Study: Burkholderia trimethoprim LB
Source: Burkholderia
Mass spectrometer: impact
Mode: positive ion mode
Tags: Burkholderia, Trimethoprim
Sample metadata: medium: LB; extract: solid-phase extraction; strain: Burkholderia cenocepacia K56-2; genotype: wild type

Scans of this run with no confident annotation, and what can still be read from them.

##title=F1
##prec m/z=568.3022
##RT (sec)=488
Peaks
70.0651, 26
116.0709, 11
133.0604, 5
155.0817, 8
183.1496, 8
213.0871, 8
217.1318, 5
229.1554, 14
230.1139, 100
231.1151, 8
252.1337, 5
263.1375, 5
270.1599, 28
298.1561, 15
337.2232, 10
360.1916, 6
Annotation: By mass alone: 155.0817 C7H11N2O2+, 116.0709 C5H10NO2+, 70.0651 C4H8N+. Commonly read as 70.0651 (proline immonium), though other structures fit.

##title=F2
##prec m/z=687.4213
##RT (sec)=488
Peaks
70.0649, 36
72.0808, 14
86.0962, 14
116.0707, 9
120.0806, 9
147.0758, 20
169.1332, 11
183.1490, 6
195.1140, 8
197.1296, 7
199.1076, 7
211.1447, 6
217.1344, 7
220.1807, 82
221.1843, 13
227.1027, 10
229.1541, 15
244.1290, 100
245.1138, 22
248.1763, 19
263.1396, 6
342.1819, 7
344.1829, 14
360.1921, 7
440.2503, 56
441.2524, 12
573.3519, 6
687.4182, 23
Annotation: By mass alone: 169.1332 C9H17N2O+, 147.0758 C5H11N2O3+, 120.0806 C8H10N+, 116.0707 C5H10NO2+, 86.0962 C5H12N+, 72.0808 C4H10N+, 70.0649 C4H8N+. Commonly read as 70.0649 (proline immonium), though other structures fit.

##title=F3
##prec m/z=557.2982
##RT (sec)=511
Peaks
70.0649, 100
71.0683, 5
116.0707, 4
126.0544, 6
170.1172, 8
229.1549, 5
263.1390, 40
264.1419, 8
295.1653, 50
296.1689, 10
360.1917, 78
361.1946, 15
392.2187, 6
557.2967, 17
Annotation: Likely formula C29H40N4O7 ([M+H]+, ion C29H41N4O7+). (p = 0.82).
Assigned peaks: 70.0649 = C4H8N+ | 116.0707 = C5H10NO2+ | 126.0544 = C6H8NO2+ | 170.1172 = C9H16NO2+ | 229.1549 = C11H21N2O3+ | 263.1390 = C14H19N2O3+ | 295.1653 = C15H23N2O4+ | 360.1917 = C19H26N3O4+ | 557.2967 = C29H41N4O7+ (precursor)

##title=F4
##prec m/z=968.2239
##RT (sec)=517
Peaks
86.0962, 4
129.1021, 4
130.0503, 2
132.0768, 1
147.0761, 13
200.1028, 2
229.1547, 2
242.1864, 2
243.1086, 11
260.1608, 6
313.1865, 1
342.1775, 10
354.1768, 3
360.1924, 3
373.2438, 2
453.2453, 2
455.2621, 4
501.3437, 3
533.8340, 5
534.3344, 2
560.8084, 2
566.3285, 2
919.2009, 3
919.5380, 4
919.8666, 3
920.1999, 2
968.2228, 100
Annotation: By mass alone: 147.0761 C5H11N2O3+, 129.1021 C6H13N2O+, 86.0962 C5H12N+. Commonly read as 86.0962 (leucine or isoleucine immonium), though other structures fit.

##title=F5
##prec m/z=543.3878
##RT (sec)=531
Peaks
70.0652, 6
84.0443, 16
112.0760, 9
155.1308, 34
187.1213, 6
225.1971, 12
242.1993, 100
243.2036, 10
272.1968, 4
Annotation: Tentative composition C26H51N6O6+. (p = 0.53).
Ranked candidates for C13H25N3O3 [2M+H]+: CCCCCC=CC(=O)NCC(C(C)C)[N+]([O-])=NO (in silico) 0.14 | other 0.86
Assigned peaks: 70.0652 = C4H8N+ | 84.0443 = C4H6NO+ | 112.0760 = C6H10NO+ | 272.1968 = C13H26N3O3+

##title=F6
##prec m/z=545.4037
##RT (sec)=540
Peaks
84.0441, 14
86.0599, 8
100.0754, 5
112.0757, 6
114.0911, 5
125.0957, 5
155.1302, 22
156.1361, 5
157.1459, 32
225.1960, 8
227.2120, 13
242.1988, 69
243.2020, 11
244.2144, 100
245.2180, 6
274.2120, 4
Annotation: By mass alone: 114.0911 C6H12NO+, 112.0757 C6H10NO+, 86.0599 C4H8NO+, 84.0441 C4H6NO+.

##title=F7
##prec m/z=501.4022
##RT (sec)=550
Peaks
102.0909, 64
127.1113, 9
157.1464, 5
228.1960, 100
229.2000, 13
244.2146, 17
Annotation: Candidate ion formulas, none certain: C26H53N4O5+ (score 0.50, explains 79%). Top candidate: [M+H]+ of C26H52N4O5. Under C26H53N4O5+: fragments: 228.1960 C13H26NO2+, 127.1113 C8H15O+, 102.0909 C5H12NO+.

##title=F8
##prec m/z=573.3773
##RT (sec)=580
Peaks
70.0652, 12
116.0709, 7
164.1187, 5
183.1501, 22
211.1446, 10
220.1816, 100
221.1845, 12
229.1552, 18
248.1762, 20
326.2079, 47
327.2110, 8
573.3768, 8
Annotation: By mass alone: 116.0709 C5H10NO2+, 70.0652 C4H8N+.

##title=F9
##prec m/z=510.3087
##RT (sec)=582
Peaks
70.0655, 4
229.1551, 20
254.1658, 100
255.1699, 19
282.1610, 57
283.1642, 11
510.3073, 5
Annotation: Unassigned.

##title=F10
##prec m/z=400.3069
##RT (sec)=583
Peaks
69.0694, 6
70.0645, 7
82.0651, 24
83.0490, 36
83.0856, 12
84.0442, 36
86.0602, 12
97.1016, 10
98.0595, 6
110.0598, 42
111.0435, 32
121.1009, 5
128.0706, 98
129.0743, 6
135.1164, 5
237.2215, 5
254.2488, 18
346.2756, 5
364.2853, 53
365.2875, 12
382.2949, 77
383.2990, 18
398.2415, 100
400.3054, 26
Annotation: Neutral losses: H2O to 382.2949, 2 H2O to 364.2853, C6H10O4 to 254.2488. By mass alone: 135.1164 C10H15+, 128.0706 C6H10NO2+, 111.0435 C6H7O2+, 110.0598 C6H8NO+, 98.0595 C5H8NO+, 97.1016 C7H13+, 86.0602 C4H8NO+, 84.0442 C4H6NO+, 83.0856 C6H11+, 83.0490 C5H7O+, 82.0651 C5H8N+, 69.0694 C5H9+. Commonly read as 84.0442 (glutamate or glutamine fragment), though other structures fit.

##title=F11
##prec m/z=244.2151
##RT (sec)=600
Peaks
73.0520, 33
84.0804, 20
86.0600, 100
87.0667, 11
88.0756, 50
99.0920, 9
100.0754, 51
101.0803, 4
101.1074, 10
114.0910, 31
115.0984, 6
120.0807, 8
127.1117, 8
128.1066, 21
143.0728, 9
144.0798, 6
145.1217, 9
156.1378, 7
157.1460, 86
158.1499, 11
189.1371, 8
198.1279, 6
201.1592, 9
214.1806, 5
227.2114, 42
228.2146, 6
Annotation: By mass alone: 101.1074 C5H13N2+, 99.0920 C5H11N2+.

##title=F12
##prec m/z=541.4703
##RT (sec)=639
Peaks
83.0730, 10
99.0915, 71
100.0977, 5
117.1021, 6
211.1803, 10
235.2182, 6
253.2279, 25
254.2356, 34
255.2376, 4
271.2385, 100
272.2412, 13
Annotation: The ion at 271.2385 would be the monomer if this is a proton-bound dimer. Candidate ion formulas, none certain: C30H61N4O4+ (score 0.44, explains 79%). By mass alone: 117.1021 C5H13N2O+, 99.0915 C5H11N2+.

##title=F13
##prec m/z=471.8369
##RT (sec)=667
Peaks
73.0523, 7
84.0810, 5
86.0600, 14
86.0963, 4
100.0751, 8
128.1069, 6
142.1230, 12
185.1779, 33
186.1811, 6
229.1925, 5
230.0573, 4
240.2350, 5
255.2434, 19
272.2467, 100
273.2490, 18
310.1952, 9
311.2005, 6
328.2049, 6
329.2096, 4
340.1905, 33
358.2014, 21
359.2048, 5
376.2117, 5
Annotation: By mass alone: 142.1230 C8H16NO+, 128.1069 C7H14NO+, 100.0751 C5H10NO+, 86.0600 C4H8NO+.

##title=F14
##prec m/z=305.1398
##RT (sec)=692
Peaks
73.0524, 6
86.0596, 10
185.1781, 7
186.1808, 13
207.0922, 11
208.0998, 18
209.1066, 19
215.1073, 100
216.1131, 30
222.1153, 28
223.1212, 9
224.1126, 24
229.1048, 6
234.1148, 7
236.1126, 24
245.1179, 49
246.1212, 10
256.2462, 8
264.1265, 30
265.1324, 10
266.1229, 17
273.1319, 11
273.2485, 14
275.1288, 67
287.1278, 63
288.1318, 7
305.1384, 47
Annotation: Likely calcium adduct ion: CaC12H24N3O2Na+. (p = 0.64)

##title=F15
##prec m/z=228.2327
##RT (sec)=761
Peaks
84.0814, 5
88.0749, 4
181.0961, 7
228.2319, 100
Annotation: Likely formula C14H29NO ([M+H]+, ion C14H30NO+). (p = 0.77).
Ranked candidates for C14H29NO [M+H]+: Tetradecanamide, CCCCCCCCCCCCCC(N)=O 0.34 | 4-decylmorpholine, CCCCCCCCCCN1CCOCC1 0.04 | other 0.62
Assigned peaks: 84.0814 = C5H10N+ | 88.0749 = C4H10NO+ | 228.2319 = C14H30NO+ (precursor)

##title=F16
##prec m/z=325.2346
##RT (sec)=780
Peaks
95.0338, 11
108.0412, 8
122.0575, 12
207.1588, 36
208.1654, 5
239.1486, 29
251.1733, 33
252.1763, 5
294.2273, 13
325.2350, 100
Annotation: Composition C17H34NaO4+; not identified further. Another ion of the same compound would help confirm this.

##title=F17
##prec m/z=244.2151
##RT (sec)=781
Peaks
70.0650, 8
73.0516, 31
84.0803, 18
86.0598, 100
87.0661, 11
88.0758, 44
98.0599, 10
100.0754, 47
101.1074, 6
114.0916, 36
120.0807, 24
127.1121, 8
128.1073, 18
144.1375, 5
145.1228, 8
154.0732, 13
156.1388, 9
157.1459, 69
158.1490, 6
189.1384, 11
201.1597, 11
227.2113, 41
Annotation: By mass alone: 101.1074 C5H13N2+.

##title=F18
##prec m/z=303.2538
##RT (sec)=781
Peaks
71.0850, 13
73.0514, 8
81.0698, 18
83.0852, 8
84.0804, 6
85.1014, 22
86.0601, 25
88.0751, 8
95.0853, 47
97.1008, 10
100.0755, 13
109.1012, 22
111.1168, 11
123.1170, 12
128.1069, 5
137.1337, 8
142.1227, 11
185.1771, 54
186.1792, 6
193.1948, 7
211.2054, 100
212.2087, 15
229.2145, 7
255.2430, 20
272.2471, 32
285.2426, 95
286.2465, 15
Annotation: A weak lead: MG 14:0, C17H34O4, [M+H]+. (p = 0.61).
Assigned peaks: 71.0850 = C5H11+ | 81.0698 = C6H9+ | 83.0852 = C6H11+ | 85.1014 = C6H13+ | 95.0853 = C7H11+ | 97.1008 = C7H13+ | 109.1012 = C8H13+ | 111.1168 = C8H15+ | 123.1170 = C9H15+ | 193.1948 = C14H25+ | 211.2054 = C14H27O+ (loss of C3H8O3) | 285.2426 = C17H33O3+ (loss of H2O)

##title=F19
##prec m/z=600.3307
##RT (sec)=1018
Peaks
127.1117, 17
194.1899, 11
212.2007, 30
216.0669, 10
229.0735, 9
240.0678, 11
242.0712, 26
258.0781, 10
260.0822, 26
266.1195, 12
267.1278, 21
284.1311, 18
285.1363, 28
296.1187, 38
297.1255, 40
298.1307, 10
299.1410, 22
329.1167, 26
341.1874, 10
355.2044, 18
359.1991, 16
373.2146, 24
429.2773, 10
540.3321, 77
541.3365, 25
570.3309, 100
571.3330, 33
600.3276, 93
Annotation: By mass alone: 127.1117 C8H15O+.
